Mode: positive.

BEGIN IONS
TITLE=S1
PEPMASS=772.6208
86.0594 14 C4H8NO+
111.0874 14
119.0539 10
184.0500 100
185.0499 8
186.0591 8
192.8592 10
194.9966 11
208.9815 8
362.0937 10
389.0974 9
437.1865 15
438.1833 20
455.1574 10
481.1826 8
489.1255 9
508.3659 8
573.1053 9
593.1900 11
680.9864 9
733.4033 9
772.6190 10 precursor
END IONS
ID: A weak lead: PC 36:0, C44H88NO8P, [M+H-H2O]+. Confidence 0.58. Observed at 310 s.

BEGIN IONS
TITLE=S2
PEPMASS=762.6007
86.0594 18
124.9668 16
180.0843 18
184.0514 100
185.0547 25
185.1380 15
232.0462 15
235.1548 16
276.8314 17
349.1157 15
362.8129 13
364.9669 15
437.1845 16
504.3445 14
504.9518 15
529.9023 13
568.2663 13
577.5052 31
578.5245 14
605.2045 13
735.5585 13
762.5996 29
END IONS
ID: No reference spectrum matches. Formula: undetermined. Low-mass fragments fit 86.0594 C4H8NO+. Observed at 333 s.

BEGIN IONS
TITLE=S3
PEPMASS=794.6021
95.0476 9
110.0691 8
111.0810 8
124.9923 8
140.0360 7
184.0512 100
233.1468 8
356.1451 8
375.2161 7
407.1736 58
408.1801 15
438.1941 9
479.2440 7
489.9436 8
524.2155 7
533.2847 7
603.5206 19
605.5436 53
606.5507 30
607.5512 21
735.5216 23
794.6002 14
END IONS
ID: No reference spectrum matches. Formula: undetermined. Low-mass fragments fit 111.0810 C7H11O+. Observed at 340 s.

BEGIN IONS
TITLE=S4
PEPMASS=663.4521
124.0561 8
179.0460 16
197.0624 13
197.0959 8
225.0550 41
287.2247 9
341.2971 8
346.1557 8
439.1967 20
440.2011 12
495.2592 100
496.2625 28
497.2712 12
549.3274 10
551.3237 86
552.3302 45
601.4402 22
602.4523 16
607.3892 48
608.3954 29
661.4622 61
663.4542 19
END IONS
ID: Likely formula C42H63O4P ([M+H]+, ion C42H64O4P+). Much of the strong signal is not assigned to this ion. Observed at 430 s.

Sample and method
Sample origin: Homo sapiens
MS platform: maXis
Preparation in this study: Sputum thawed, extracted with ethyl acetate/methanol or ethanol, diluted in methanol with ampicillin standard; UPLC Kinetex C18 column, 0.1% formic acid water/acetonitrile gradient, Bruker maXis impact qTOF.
Sample metadata: method: C18 reversed-phase, positive ESI, maXis qTOF; material: mouth rinse
Study: Cross Sectional CF Sputum Samples
